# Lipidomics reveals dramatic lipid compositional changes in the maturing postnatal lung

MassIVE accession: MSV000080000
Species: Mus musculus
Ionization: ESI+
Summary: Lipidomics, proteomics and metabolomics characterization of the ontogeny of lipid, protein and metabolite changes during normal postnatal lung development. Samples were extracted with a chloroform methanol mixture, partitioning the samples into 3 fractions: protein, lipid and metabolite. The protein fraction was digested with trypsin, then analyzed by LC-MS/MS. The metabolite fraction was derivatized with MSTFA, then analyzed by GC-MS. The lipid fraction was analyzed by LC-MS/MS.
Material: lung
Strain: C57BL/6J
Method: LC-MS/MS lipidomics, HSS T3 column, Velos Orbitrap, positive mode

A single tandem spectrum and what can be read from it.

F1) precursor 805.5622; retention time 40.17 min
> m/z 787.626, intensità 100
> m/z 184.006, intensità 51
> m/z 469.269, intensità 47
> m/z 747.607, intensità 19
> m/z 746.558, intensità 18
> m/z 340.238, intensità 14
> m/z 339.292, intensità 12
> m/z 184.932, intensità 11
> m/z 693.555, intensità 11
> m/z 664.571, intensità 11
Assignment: Tentative composition C42H82N2O10P+. This ion alone may not settle the call.
